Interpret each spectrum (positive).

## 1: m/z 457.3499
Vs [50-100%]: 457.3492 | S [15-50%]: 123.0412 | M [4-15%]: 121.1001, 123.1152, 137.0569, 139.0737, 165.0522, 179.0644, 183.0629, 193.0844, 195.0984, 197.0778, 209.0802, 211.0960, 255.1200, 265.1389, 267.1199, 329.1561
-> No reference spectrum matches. Formula: undetermined. By mass alone: 121.1001 C9H13+. It comes off at 367 s.

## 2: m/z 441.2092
Vs [50-100%]: 123.0413, 123.0801, 137.0578 [C6H10NaO2+], 181.0824 [C8H14NaO3+] | S [15-50%]: 109.0999 [C8H13+], 153.0530, 163.0726 [C8H12NaO2+], 177.0882 [C9H14NaO2+], 179.0666 [C8H12NaO3+], 179.1051, 183.0638 [C9H11O4+], 193.0816, 195.0956, 209.0826, 237.1100 [C11H18NaO4+], 239.0894, 251.1251 [C12H20NaO4+ (C8H14O5 lost)], 311.1475 [C16H23O6+ (C4H11NaO3 lost)]
-> C20H34NaO9+; most likely C20H34O9 as [M+Na]+. No structure assigned. A better scan would help confirm this. It comes off at 372 s.

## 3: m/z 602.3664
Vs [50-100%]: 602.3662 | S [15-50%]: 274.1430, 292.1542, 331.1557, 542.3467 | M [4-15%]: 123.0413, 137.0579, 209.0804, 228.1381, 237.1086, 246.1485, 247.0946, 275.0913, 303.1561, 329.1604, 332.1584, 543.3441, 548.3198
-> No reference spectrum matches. Tentative formulas, best first: C32H53NNaO8+ (score 0.13, explains 91%). It comes off at 376 s.

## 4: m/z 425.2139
Vs [50-100%]: 123.0409, 237.1113 [C13H17O4+ (C7H17NaO4 lost)] | S [15-50%]: 121.0620 [C6H10NaO+], 125.0232 [C6H5O3+], 137.0571 [C6H10NaO2+], 179.0668 [C8H12NaO3+], 193.0850 [C11H13O3+], 195.0595, 195.0998, 209.0775 [C9H14NaO4+], 209.1152 [C10H18NaO3+], 223.0936 [C10H16NaO4+], 235.1326 [C14H19O3+ (C6H15NaO5 lost)], 253.1436 [C14H21O4+ (C6H13NaO4 lost)], 255.1220 [C13H19O5+ (C7H15NaO3 lost)], 295.1563, 423.2309, 425.2130 [C20H34NaO8+ (precursor)]
-> C20H34NaO8+; most likely C20H34O8 as [M+Na]+. No structure assigned. A better scan would help confirm this. It comes off at 377 s.

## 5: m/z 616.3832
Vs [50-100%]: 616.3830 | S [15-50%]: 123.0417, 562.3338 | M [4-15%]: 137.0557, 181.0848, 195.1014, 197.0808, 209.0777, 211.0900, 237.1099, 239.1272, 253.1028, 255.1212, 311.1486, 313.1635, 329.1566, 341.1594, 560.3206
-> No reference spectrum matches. Formula: undetermined. Neutral losses: C4H8 to 560.3206. It comes off at 384 s.

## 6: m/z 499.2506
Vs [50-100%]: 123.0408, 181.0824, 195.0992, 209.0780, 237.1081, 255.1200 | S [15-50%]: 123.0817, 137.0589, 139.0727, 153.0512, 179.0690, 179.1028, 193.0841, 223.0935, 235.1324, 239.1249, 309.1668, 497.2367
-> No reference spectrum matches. Tentative formulas, best first: C23H40NaO10+ (score 0.18, explains 92%). It comes off at 384 s.

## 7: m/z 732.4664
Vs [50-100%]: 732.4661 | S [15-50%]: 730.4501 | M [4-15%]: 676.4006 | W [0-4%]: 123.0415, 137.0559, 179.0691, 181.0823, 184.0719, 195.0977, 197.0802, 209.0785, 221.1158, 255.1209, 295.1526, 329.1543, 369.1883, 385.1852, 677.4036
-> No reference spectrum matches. Tentative formulas, best first: C39H67NNaO10+ (score 0.15, explains 91%). Neutral losses: C4H8 to 676.4006. It comes off at 398 s.

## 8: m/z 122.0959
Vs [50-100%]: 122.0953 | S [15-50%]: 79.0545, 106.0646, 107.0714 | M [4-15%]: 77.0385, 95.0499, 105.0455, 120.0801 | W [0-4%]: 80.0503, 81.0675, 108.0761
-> Best ion formula, uncertain: C8H12N+. A better scan would help confirm this. It comes off at 399 s.

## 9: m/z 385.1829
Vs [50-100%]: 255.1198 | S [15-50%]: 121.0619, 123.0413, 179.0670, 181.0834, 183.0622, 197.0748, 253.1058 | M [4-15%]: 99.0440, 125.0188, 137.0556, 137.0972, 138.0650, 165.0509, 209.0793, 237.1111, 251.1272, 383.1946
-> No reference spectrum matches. Tentative formulas, best first: C15H25N6O6+ (score 0.10, explains 80%). By mass alone: 138.0650 C6H8N3O+, 99.0440 C5H7O2+. It comes off at 402 s.

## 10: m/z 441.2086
Vs [50-100%]: 123.0413, 181.0830 [C8H14NaO3+], 209.0761, 255.1202 [C11H20NaO5+ (C9H14O4 lost)] | S [15-50%]: 109.1004 [C8H13+], 137.0554, 177.0888 [C9H14NaO2+], 179.1030 [C9H16NaO2+], 193.0822 [C9H14NaO3+], 221.1143 [C11H18NaO3+], 223.0935 [C10H16NaO4+], 237.1084 [C11H18NaO4+], 251.1263 [C14H19O4+ (C6H15NaO5 lost)], 253.1053 [C13H17O5+ (C7H17NaO4 lost)], 267.1227 [C14H19O5+ (C6H15NaO4 lost)], 309.1622, 311.1439 [C14H24NaO6+ (C6H10O3 lost)], 439.2258
-> C20H34NaO9+; most likely C20H34O9 as [M+Na]+. No structure assigned. A better scan would help confirm this. It comes off at 405 s.

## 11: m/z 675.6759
Vs [50-100%]: 338.3415 [C22H44NO+] | S [15-50%]: 123.0408, 303.3042 [C22H39+], 321.3140 [C22H41O+], 339.3445 | M [4-15%]: 97.1014 [C7H13+], 111.1179, 114.0899, 128.1070 [C7H14NO+], 135.1168 [C10H15+], 149.1301, 181.0815, 195.0981, 209.0779, 255.1207, 313.1649, 322.3179, 329.1581
-> A weak lead: FA 22:1 amide, C22H43NO, [2M+H]+. Another ion of the same compound would help confirm this. It comes off at 410 s.

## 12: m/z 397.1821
Vs [50-100%]: 123.0410, 193.0833 [C9H14NaO3+], 207.0982 [C10H16NaO3+ (C8H14O5 lost)], 209.0775 [C9H14NaO4+ (C9H16O4 lost)] | S [15-50%]: 121.0626 [C6H10NaO+], 137.0568 [C6H10NaO2+], 165.0530, 177.0882 [C9H14NaO2+], 179.1054 [C11H15O2+], 181.0856 [C10H13O3+], 210.0793, 223.0907, 237.1082 [C11H18NaO4+ (C7H12O4 lost)], 265.1054, 267.1188 [C12H20NaO5+ (C6H10O3 lost)], 395.1698, 395.2085, 397.1798 [C18H30NaO8+ (precursor)]
-> C18H30NaO8+; most likely C18H30O8 as [M+Na]+. No structure assigned. A better scan would help confirm this. It comes off at 412 s.

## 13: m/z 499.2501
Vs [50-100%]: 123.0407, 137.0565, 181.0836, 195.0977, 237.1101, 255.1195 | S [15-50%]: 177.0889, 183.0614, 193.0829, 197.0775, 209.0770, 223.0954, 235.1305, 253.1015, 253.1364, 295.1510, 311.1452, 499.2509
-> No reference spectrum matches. Formula: undetermined. It comes off at 417 s.

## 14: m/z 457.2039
Vs [50-100%]: 123.0416, 137.0573 [C6H10NaO2+], 183.0621 [C7H12NaO4+], 197.0770 [C8H14NaO4+], 209.0773 [C9H14NaO4+], 253.1054 [C13H17O5+], 255.1187 [C11H20NaO5+] | S [15-50%]: 138.0626, 179.0668 [C8H12NaO3+], 181.0847 [C10H13O3+], 193.0820 [C9H14NaO3+], 195.0976 [C9H16NaO3+], 223.0923 [C10H16NaO4+], 237.1101, 251.1224, 267.1192 [C12H20NaO5+ (C8H14O5 lost)], 269.1344 [C12H22NaO5+ (C8H12O5 lost)], 295.1520
-> C20H34NaO10+; most likely C20H34O10 as [M+Na]+. No structure assigned. A better scan would help confirm this. It comes off at 421 s.

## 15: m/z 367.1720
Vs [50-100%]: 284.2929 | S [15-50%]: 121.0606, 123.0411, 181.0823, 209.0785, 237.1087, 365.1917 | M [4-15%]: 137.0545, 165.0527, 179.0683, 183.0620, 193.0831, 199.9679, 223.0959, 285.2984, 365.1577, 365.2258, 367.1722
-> Best ion formula, uncertain: C17H28NaO7+. The call may need more than this one scan. It comes off at 426 s.

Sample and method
Acquired on: impact HD
Preparation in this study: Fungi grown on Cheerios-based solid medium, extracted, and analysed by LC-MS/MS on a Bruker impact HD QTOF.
Material: fungal culture extract
Run type: medium control
Medium: Cheerios-based medium
Dataset: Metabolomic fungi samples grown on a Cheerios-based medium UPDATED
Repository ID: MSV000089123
